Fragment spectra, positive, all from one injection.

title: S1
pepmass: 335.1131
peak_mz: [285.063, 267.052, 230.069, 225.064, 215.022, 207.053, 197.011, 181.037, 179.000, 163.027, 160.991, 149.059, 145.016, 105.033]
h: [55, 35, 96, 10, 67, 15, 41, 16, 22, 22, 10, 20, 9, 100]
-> Likely metal adduct ion. (p = 0.66). Retention time: 3.7 min.

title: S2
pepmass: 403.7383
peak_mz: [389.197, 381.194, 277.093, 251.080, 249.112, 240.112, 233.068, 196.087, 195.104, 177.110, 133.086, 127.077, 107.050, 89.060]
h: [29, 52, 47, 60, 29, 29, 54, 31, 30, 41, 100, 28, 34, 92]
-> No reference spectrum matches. No confident formula. Low-mass fragments fit 127.077 C7H11O2+, 89.060 C4H9O2+. Retention time: 3.7 min.

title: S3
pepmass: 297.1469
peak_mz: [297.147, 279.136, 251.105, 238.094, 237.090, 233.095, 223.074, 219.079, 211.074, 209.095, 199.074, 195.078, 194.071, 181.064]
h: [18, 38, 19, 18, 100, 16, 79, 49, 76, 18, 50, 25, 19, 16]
label: ["C19H21O3+ (precursor)", "C19H19O2+ loss of H2O", "C17H15O2+ loss of C2H6O", null, "C16H13O2+ loss of C3H8O", "C17H13O+ loss of C2H8O2", "C15H11O2+ loss of C4H10O", "C16H11O+ loss of C3H10O2", "C14H11O2+ loss of C5H10O", "C15H13O+ loss of C4H8O2", "C13H11O2+ loss of C6H10O", "C14H11O+ loss of C5H10O2", null, "C13H9O+ loss of C6H12O2"]
-> Ion C19H21O3+, likely [M+H]+ of C19H20O3; structure open. (p = 0.87). Retention time: 3.8 min.

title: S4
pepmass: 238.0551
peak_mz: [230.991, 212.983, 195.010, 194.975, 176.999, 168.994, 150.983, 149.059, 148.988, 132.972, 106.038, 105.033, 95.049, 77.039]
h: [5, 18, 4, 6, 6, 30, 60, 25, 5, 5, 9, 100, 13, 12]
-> Probably not a sample metabolite as such: iron adduct ion, FeC7H20NO2S+. This scan alone may not settle the call. (p = 0.78). Retention time: 3.7 min.

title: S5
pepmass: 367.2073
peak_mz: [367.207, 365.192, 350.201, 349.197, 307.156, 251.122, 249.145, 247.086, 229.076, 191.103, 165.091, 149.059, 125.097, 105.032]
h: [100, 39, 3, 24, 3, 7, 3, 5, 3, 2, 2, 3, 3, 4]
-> Tentative composition C18H32NaO6+. This scan alone may not settle the call. Retention time: 3.8 min.

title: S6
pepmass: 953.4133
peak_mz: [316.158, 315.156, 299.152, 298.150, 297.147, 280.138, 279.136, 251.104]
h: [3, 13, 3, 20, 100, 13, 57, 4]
label: [null, "C19H23O4+", null, null, "C19H21O3+", null, "C19H19O2+", null]
-> Tentative composition C50H65O18+. (p = 0.88). Retention time: 3.8 min.
Possible structures for C25H32O9 [2M+H]+ (probability): OCC1OC(OC2CCc3ccc(O)c(c3)-c3cc(ccc3O)CCC(O)C2)C(O)C(O)C1O: 0.24 | other: 0.76

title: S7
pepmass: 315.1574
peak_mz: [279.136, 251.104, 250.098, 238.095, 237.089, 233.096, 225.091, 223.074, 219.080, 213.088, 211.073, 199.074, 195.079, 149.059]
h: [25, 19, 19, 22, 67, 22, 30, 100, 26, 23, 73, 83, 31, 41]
label: ["C19H19O2+ loss of 2 H2O", "C17H15O2+ loss of C2H8O2", null, null, "C16H13O2+ loss of C3H10O2", "C17H13O+ loss of C2H10O3", "C15H13O2+ loss of C4H10O2", null, "C16H11O+ loss of C3H12O3", null, "C14H11O2+ loss of C5H12O2", "C13H11O2+ loss of C6H12O2", "C14H11O+ loss of C5H12O3", "C9H9O2+ loss of C10H14O2"]
-> Ion C19H23O4+, likely [M+H]+ of C19H22O4; structure open. (p = 0.86). Retention time: 3.8 min.
Possible structures for C19H22O4 [M+H]+ (probability): Oc1ccc2cc1-c1cc(ccc1O)CCC(O)CC(O)CC2: 0.35 | other: 0.65

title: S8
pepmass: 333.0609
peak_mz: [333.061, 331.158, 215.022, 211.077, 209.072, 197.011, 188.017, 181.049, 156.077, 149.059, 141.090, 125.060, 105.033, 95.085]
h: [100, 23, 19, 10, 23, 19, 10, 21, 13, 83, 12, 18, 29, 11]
label: ["C12H14N4NaO4S+ (precursor)", null, null, null, null, null, "C10H6NOS+ loss of C2H8N3NaO3", null, null, null, null, "C7H9O2+", "C7H5O+", "C7H11+"]
-> [M+Na]+ of C12H14N4O4S, probably Sulfadimethoxine, COc1cc(NS(=O)(=O)c2ccc(N)cc2)nc(OC)n1. Class: Benzene and substituted derivatives. This ion alone may not settle the call. (p = 0.74). Retention time: 3.9 min.

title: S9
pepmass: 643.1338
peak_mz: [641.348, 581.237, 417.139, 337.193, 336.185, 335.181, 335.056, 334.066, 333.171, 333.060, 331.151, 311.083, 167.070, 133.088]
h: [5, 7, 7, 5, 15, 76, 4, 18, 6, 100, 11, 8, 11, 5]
label: [null, null, null, null, null, null, null, null, null, null, null, null, null, "C6H13O3+"]
-> The ion is C24H28N8NaO8S2+. This scan alone may not settle the call. (p = 0.94). Retention time: 3.9 min.

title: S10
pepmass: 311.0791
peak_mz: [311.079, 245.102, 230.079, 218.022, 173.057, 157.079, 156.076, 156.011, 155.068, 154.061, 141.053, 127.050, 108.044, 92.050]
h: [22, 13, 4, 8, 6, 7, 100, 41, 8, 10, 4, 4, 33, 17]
label: ["C12H15N4O4S+ (precursor)", "C12H13N4O2+ loss of H2O2S", null, null, "C6H9N2O4+ loss of C6H6N2S", null, "C6H10N3O2+ from *Nc1cc(OC)nc(OC)n1", "C6H6NO2S+ from *S(=O)(=O)c1ccc(N)cc1", null, "C6H8N3O2+ from *Nc1cc(OC)nc(OC)n1", null, null, "C6H6NO+", "C6H6N+ from *c1ccc(N)cc1"]
-> [M+H]+ of C12H14N4O4S, probably Sulfadimethoxine, COc1cc(NS(=O)(=O)c2ccc(N)cc2)nc(OC)n1. (p = 0.79). Retention time: 3.8 min.
Possible structures for C12H14N4O4S [M+H]+ (probability): Sulfadimethoxine, COc1cc(NS(=O)(=O)c2ccc(N)cc2)nc(OC)n1: 0.79 | sulphamoprine, COc1cc(OC)nc(NS(=O)(=O)c2ccc(N)cc2)n1: 0.09 | Sulfadoxine, COc1ncnc(NS(=O)(=O)c2ccc(N)cc2)c1OC: 0.05 | other: 0.07

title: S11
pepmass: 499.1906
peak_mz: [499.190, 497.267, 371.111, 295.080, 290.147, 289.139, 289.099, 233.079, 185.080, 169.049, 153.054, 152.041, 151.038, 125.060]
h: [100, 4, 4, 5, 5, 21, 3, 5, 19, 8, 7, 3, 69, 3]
label: ["C25H32NaO9+ (precursor)", null, null, null, null, "C15H22NaO4+", null, null, null, null, null, null, null, "C7H9O2+"]
-> Ion C25H32NaO9+, likely [M+Na]+ of C25H32O9; structure open. This ion alone may not settle the call. (p = 0.84). Retention time: 3.8 min.

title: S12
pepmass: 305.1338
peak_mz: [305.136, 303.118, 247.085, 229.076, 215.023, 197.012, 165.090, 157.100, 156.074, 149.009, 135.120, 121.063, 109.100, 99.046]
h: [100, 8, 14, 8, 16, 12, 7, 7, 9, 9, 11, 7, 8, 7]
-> Tentative composition C15H22NaO5+. This scan alone may not settle the call. Retention time: 3.8 min.

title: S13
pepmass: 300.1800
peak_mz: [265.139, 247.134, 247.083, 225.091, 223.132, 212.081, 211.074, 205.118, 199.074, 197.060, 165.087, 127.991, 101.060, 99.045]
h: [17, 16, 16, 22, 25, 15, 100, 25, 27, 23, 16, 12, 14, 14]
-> Tentative composition C15H26NO5+. Much of the strong signal is not assigned to this ion. Retention time: 3.8 min.

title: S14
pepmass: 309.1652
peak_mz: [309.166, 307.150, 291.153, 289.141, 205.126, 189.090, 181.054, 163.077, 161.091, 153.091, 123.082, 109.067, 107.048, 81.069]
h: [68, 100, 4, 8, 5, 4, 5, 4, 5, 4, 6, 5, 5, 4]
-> Tentative composition C15H26NaO5+. Retention time: 3.6 min.

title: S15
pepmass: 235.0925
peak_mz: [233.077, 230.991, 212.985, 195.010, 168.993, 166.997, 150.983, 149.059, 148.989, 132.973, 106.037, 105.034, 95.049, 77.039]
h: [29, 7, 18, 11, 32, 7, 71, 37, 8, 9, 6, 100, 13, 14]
label: [null, null, null, null, null, null, null, null, null, null, null, "C7H5O+ loss of C4H11NaO3", "C6H7O+ loss of C5H9NaO3", "C6H5+ loss of C5H11NaO4"]
-> Tentative composition C11H16NaO4+. This ion alone may not settle the call. (p = 0.71). Retention time: 3.7 min.

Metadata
Organism or sample type: Homo sapiens
MS platform: maXis
Study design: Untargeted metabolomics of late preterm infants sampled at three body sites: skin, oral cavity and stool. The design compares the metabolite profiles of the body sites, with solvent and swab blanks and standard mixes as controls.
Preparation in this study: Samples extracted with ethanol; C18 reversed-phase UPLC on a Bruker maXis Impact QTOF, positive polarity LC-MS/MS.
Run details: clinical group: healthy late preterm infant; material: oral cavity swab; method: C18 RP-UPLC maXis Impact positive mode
